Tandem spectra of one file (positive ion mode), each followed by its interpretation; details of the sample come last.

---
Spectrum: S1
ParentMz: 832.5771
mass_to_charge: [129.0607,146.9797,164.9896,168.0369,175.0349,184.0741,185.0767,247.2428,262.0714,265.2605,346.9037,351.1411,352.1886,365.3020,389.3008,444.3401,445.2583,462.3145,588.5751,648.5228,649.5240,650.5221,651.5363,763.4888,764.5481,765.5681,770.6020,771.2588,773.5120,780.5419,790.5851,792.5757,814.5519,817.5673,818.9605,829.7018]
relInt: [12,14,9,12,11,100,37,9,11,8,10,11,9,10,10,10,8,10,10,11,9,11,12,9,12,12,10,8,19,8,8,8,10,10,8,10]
label: [null,null,null,null,null,null,null,"C18H31+","C13H12NO5+",null,null,null,null,"C21H42NaO3+","C23H42NaO3+",null,null,"C27H45NO3P+",null,null,null,"C37H74NNaO4P+",null,null,null,null,null,null,"C43H75NaO8P+ loss of C3H9N",null,null,null,null,null,null,null]
Assignment: Tentative composition C46H84NNaO8P+. This ion alone may not settle the call. RT = 1.8 min

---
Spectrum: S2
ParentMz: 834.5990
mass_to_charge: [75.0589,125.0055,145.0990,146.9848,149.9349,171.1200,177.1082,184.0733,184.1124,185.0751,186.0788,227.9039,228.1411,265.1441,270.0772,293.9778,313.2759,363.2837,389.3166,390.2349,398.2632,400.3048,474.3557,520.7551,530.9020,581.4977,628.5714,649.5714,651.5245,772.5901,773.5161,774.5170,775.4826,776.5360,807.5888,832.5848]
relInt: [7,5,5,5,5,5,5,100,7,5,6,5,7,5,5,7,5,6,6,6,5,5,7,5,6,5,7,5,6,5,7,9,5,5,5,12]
label: [null,null,null,null,null,null,null,null,"C13H14N+",null,null,null,null,"C15H21O4+","C15H12NO4+",null,null,null,"C22H46O3P+",null,null,"C22H42NO5+","C29H48NO4+",null,null,null,null,null,null,null,null,null,null,null,"C47H84O8P+ loss of HCN",null]
Assignment: Ion C48H85NO8P+, likely [M+H]+ of C48H84NO8P; structure open. Class: Glycerophospholipids. RT = 1.8 min

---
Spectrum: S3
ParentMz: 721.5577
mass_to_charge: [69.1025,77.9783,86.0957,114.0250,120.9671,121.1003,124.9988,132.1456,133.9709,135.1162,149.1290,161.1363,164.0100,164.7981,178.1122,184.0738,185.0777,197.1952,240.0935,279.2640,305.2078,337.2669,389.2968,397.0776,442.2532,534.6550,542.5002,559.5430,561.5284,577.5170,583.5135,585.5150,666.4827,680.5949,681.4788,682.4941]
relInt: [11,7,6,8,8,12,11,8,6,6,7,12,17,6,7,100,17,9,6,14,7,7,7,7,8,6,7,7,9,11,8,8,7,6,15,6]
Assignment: By mass alone: 135.1162 C10H15+, 86.0957 C5H12N+. No confident formula. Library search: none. RT = 2.0 min

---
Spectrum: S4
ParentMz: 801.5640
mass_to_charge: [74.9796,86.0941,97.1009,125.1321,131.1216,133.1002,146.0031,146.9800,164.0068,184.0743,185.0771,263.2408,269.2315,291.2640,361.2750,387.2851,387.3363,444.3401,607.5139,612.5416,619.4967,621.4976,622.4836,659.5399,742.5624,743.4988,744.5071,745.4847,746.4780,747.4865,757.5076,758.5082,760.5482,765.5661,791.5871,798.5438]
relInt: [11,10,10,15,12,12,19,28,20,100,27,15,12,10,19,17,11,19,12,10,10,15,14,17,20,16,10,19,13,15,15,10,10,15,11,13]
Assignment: Mass differences fit C6H12O6 to 621.4976. By mass alone: 125.1321 C9H17+, 97.1009 C7H13+. No confident formula. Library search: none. RT = 2.2 min

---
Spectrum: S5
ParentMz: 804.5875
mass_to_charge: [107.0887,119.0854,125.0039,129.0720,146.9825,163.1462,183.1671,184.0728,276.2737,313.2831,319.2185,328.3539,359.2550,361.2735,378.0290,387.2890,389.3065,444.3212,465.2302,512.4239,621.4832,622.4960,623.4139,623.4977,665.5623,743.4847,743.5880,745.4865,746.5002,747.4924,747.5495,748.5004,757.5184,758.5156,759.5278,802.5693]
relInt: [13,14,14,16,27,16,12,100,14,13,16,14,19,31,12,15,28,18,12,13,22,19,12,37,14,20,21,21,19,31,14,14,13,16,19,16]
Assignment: Tentative composition C47H83NO7P+. The call may need more than this one scan. RT = 2.3 min

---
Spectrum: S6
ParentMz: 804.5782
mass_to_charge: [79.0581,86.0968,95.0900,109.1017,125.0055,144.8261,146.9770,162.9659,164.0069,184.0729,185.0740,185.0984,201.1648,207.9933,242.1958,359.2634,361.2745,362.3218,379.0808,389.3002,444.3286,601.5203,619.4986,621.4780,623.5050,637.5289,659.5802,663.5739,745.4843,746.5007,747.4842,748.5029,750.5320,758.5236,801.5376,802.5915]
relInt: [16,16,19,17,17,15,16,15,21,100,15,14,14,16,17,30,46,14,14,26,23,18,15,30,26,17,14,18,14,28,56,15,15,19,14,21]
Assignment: By mass alone: 109.1017 C8H13+, 86.0968 C5H12N+. No confident formula. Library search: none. RT = 2.4 min

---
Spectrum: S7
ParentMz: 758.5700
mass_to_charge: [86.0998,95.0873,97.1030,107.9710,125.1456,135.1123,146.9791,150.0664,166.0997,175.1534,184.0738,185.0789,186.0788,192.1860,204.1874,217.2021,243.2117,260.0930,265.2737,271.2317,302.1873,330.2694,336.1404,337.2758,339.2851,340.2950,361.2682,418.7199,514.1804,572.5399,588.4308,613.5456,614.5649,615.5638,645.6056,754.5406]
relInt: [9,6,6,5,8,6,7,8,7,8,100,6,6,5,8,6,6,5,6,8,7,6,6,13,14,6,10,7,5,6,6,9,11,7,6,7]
label: [null,null,null,null,null,null,null,null,null,null,null,null,null,null,null,null,"C18H27+","C14H14NO4+",null,null,"C15H29NO3P+",null,null,null,null,null,null,null,null,"C38H70NO2+",null,null,"C37H77NO3P+",null,null,null]
Assignment: Probably PC 34:2, C42H80NO8P, as [M+H]+. RT = 2.6 min

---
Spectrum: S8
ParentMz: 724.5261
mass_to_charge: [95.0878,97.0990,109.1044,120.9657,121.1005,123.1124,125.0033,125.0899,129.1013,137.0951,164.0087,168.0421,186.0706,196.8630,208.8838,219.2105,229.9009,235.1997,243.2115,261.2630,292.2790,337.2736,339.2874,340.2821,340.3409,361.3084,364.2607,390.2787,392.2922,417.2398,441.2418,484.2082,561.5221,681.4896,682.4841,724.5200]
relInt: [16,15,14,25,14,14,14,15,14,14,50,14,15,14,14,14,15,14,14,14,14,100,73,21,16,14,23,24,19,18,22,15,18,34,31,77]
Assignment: By mass alone: 121.1005 C9H13+. No confident formula. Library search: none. RT = 3.0 min

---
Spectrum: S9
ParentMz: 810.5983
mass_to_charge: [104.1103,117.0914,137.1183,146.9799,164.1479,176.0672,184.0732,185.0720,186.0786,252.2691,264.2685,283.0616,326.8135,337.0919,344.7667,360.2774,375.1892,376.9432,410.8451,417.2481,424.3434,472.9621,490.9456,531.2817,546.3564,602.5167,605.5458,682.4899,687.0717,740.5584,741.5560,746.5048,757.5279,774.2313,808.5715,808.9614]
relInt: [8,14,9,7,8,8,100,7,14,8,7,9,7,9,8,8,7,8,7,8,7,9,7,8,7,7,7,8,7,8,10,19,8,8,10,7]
label: [null,"C6H13O2+",null,null,null,null,null,null,null,"C17H34N+","C18H34N+","C16H11O5+",null,null,null,null,null,null,null,null,"C25H46NO4+",null,null,null,"C28H53NO7P+","C38H68NO4+",null,null,null,"C42H79NO7P+ loss of C4H6O",null,null,null,null,null,null]
Assignment: Probably PC 38:4, C46H84NO8P, as [M+H]+. RT = 3.2 min

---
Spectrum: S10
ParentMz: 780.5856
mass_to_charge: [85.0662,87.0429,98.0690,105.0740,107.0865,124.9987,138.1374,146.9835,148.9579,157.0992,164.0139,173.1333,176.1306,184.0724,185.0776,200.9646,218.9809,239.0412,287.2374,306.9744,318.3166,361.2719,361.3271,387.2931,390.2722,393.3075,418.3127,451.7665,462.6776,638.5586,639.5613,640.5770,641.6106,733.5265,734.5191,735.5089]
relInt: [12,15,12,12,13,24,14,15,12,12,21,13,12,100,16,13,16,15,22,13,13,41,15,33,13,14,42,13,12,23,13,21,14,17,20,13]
label: [null,"C4H7O2+",null,null,"C8H11+","C2H6O4P+",null,null,null,null,null,"C13H17+",null,null,null,null,null,null,"C20H31O+",null,"C22H40N+","C23H37O3+",null,"C28H37N+•",null,null,"C29H40NO+",null,null,null,null,"C39H79NO3P+",null,null,"C43H75O7P+•",null]
Assignment: Tentative composition C45H83NO7P+. RT = 3.2 min

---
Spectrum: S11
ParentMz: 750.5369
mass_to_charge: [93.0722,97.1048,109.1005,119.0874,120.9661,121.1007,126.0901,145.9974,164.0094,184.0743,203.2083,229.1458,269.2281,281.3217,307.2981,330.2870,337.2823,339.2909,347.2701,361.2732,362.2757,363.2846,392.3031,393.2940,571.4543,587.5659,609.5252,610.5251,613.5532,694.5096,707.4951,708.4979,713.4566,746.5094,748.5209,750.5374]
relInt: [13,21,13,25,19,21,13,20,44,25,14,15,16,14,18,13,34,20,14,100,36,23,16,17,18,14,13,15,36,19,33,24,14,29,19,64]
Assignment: By mass alone: 121.1007 C9H13+, 109.1005 C8H13+. No confident formula. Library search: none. RT = 3.3 min

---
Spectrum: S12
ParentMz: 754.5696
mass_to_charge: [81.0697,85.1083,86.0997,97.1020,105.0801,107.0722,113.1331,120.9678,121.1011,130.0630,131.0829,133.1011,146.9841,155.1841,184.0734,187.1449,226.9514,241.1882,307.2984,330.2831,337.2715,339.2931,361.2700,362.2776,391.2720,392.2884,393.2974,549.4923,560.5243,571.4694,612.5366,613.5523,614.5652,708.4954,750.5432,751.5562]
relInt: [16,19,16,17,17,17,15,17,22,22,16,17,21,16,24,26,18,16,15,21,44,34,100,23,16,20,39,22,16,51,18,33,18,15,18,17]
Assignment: Mass differences fit C2H8NO4P to 613.5523. By mass alone: 133.1011 C10H13+, 121.1011 C9H13+, 113.1331 C8H17+, 97.1020 C7H13+, 81.0697 C6H9+. No confident formula. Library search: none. RT = 3.4 min

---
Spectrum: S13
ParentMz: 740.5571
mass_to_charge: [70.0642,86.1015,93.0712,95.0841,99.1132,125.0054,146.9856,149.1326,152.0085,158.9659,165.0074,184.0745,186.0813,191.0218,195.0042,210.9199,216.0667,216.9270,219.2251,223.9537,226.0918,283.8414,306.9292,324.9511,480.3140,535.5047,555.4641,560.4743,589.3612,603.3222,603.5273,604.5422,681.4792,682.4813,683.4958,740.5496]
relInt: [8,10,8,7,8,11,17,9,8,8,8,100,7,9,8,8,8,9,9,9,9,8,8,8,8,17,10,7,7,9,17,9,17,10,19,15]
label: ["C4H8N+",null,null,null,null,null,null,"C11H17+",null,null,null,null,null,null,"C5H8O6P+",null,"C12H10NO3+",null,null,null,null,null,null,null,null,"C35H67O3+",null,null,null,null,null,"C35H75NO4P+",null,"C38H69NO7P+ loss of C4H10",null,null]
Assignment: Probably PC O-34:4, C42H78NO7P, as [M+H]+. RT = 3.4 min

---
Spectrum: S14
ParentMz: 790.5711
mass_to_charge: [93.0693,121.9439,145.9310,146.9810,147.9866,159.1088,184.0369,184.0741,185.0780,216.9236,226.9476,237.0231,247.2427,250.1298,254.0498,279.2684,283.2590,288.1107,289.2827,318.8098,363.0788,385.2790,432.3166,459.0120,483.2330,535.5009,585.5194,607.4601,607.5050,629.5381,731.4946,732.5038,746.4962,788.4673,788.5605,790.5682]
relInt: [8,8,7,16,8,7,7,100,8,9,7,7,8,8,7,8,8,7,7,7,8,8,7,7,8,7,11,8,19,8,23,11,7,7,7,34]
label: ["C7H9+",null,null,null,null,null,null,null,null,null,null,null,"C18H31+",null,null,"C19H35O+",null,null,null,null,null,null,null,null,null,null,null,null,null,null,"C41H73NaO7P+ loss of C3H9N","C41H74NaO7P+•",null,null,null,"C44H82NNaO7P+ (precursor)"]
Assignment: Tentative composition C44H82NNaO7P+. This ion alone may not settle the call. RT = 3.4 min

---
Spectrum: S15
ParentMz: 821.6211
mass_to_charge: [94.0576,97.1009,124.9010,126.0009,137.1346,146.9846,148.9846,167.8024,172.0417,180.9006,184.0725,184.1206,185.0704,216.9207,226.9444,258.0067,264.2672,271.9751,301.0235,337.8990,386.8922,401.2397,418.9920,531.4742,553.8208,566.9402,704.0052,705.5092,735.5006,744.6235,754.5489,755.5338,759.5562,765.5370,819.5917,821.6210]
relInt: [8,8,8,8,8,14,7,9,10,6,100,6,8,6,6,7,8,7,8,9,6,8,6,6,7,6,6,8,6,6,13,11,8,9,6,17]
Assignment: Probably PC O-40:6, C48H86NO7P, as [M+H]+. What was isolated is the M+1 isotope of that ion. RT = 3.4 min

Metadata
MS platform: maXis
Run type: blank
Method: C18 reversed-phase, positive ESI, maXis qTOF
Project: Cross Sectional CF Sputum Samples
Tags: cystic fibrosis, sputum
